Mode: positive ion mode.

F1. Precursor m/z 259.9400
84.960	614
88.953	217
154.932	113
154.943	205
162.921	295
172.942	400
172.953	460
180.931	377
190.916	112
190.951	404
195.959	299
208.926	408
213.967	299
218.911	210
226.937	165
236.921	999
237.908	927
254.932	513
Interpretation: Likely inorganic or metal-containing ion. Elutes at 502 s.

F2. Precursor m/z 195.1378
58.066	336
67.055	467	C5H7+ loss of C7H12O2
69.070	208	C5H9+ loss of C7H10O2
79.054	261	C6H7+ loss of C6H12O2
81.070	829	C6H9+ loss of C6H10O2
89.060	383
91.054	220	C7H7+ loss of C5H12O2
93.070	522	C7H9+ loss of C5H10O2
95.086	293	C7H11+ loss of C5H8O2
107.086	328	C8H11+ loss of C4H8O2
113.964	339
133.101	195	C10H13+ loss of C2H6O2
135.044	999
135.117	268	C10H15+ loss of C2H4O2
136.047	197
149.132	271	C11H17+ loss of CH2O2
159.117	203	C12H15+ loss of 2 H2O
195.138	202	precursor
Interpretation: The ion is C12H19O2+. Elutes at 274 s.

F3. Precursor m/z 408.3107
55.055	56	C4H7+
57.070	155	C4H9+
59.061	420
67.055	77	C5H7+
69.070	71	C5H9+
71.086	149	C5H11+
79.054	123	C6H7+
81.070	155	C6H9+
83.086	178	C6H11+
89.060	429
91.054	67	C7H7+
93.070	143	C7H9+
95.086	178	C7H11+
101.071	999
102.074	65
131.085	60	C10H11+
133.086	135
149.096	64	C10H13O+
Interpretation: The ion is C24H42NO4+. A better scan would help confirm this. Elutes at 295 s.

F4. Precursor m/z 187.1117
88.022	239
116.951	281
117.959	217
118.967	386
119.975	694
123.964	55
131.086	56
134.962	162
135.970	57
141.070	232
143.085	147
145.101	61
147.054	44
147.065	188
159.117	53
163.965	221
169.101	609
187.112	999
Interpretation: The ion is C13H15O+. Possibly formed in the source. Elutes at 309 s.

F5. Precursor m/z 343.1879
67.055	237	C5H7+
69.070	165	C5H9+
71.086	168	C5H11+
79.054	165	C6H7+
81.070	348	C6H9+
83.086	193	C6H11+
93.070	301	C7H9+
95.086	255	C7H11+
99.080	169	C6H11O+
105.033	663	C7H5O+
107.085	192	C8H11+
119.086	146	C9H11+
121.101	161	C9H13+
133.101	173	C10H13+
135.117	154	C10H15+
139.112	250	C9H15O+
163.075	999	C10H11O2+ loss of C9H17NaO2
277.216	332
Interpretation: Ion formula probably C19H28NaO4+. Another ion of the same compound would help confirm this. Elutes at 272 s.

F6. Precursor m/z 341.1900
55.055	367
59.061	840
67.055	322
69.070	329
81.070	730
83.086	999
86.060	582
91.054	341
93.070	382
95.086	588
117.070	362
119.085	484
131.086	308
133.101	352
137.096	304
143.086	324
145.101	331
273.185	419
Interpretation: Small ions: 145.101 C11H13+, 143.086 C11H11+, 137.096 C9H13O+, 133.101 C10H13+, 131.086 C10H11+, 119.085 C9H11+, 117.070 C9H9+, 95.086 C7H11+, 93.070 C7H9+, 91.054 C7H7+, 86.060 C4H8NO+, 83.086 C6H11+, 81.070 C6H9+, 69.070 C5H9+, 67.055 C5H7+, 59.061 C2H7N2+, 55.055 C4H7+. Possible markers: 91.054 (benzyl or tropylium). Formula candidates: C13H29N2O8+ (95% of fragment height). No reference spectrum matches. Elutes at 297 s.

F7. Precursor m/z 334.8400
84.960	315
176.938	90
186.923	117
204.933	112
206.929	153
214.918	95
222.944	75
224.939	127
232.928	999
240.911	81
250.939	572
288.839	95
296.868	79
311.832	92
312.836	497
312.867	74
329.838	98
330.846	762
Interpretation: Likely inorganic or metal-containing ion. Elutes at 505 s.

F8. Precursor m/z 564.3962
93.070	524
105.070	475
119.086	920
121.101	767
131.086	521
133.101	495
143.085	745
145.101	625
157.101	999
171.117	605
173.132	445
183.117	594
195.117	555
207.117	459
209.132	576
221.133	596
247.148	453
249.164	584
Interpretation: Small ions: 173.132 C13H17+, 171.117 C13H15+, 157.101 C12H13+, 145.101 C11H13+, 143.085 C11H11+, 133.101 C10H13+, 131.086 C10H11+, 121.101 C9H13+, 119.086 C9H11+, 105.070 C8H9+, 93.070 C7H9+. No formula scored well. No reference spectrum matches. Elutes at 351 s.

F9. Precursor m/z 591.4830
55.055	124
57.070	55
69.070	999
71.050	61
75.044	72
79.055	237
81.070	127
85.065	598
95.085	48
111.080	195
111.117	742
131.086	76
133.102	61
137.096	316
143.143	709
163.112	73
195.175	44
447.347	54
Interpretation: Formula candidates: C33H67O8+ (95% of fragment height). Top candidate: [M+H]+ of C33H66O8. Assuming C33H67O8+: fragments: 195.175 C13H23O+, 163.112 C11H15O+, 143.143 C9H19O+, 137.096 C9H13O+, 133.102 C10H13+, 131.086 C10H11+, 111.117 C8H15+, 111.080 C7H11O+, 95.085 C7H11+, 85.065 C5H9O+, 81.070 C6H9+, 79.055 C6H7+, 75.044 C3H7O2+, 71.050 C4H7O+, 69.070 C5H9+, 57.070 C4H9+, 55.055 C4H7+. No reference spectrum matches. Elutes at 343 s.

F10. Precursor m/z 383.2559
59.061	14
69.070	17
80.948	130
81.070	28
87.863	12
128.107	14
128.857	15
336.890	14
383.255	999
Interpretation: Ion formula probably C23H36NaO3+. Another ion of the same compound would help confirm this. Elutes at 328 s.

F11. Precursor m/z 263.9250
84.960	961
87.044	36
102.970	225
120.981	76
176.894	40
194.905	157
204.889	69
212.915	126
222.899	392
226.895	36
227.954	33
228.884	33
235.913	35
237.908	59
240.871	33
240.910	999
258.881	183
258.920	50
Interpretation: Likely inorganic or metal-containing ion. Elutes at 507 s.

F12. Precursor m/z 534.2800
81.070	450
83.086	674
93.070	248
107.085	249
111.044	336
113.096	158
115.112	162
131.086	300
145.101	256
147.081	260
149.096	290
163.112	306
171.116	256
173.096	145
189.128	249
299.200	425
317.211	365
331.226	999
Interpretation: Small ions: 171.116 C13H15+, 163.112 C11H15O+, 149.096 C10H13O+, 145.101 C11H13+, 131.086 C10H11+, 115.112 C7H15O+, 107.085 C8H11+, 93.070 C7H9+, 83.086 C6H11+, 81.070 C6H9+. Formula candidates: C27H40N3O8+ (100% of fragment height); C25H45NO9P+ (100% of fragment height). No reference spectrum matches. Elutes at 307 s.

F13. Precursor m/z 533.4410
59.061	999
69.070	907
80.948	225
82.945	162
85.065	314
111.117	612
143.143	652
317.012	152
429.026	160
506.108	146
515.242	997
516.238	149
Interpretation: Small ions: 111.117 C8H15+, 85.065 C5H9O+, 69.070 C5H9+, 59.061 C2H7N2+. No formula scored well. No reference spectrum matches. Elutes at 339 s.

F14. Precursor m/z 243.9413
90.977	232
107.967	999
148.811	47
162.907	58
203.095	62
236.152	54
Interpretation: Likely inorganic or metal-containing ion. Elutes at 443 s.

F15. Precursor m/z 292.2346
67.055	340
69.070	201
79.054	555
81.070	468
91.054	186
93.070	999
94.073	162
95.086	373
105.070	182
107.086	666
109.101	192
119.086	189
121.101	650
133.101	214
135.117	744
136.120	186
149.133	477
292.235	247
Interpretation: The ion is C19H31O2+. Class: Fatty Acyls. The selected precursor is its M+1 isotope peak. Elutes at 285 s.

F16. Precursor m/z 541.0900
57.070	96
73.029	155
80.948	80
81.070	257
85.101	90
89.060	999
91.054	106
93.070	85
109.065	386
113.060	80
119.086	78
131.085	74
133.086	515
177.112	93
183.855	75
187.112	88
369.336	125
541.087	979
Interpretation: Small ions: 133.086 C6H13O3+, 131.085 C10H11+, 119.086 C9H11+, 93.070 C7H9+, 91.054 C7H7+, 89.060 C4H9O2+, 85.101 C6H13+, 81.070 C6H9+, 73.029 C3H5O2+, 57.070 C4H9+. Possible markers: 133.086 (polyethylene glycol unit), 89.060 (polyethylene glycol unit). Formula candidates: C15H25O21+ (81% of fragment height). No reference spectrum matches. Elutes at 319 s.

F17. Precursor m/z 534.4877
67.055	248	C5H7+
81.070	126	C6H9+
83.086	99	C6H11+
91.054	83	C7H7+
95.085	256	C7H11+
105.070	98	C8H9+
109.101	144	C8H13+
117.070	94	C9H9+
131.086	77	C10H11+
159.117	91	C12H15+
243.212	124	C18H27+
256.264	347	C16H34NO+
260.237	999	C18H30N+
261.241	91
278.249	113	C18H32NO+
352.322	91	C22H42NO2+ loss of C12H22O
387.927	87
516.480	97	C34H62NO2+ loss of H2O
Interpretation: Tentatively the lipid Cer 34:3;O2 (C34H63NO3, [M+H]+). Elutes at 398 s.

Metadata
Source given for the study: environmental samples
Acquired on: Q Exactive
Preparation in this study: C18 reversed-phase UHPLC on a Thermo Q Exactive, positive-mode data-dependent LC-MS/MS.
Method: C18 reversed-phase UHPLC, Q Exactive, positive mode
Study: EMP 500 Metabolomics
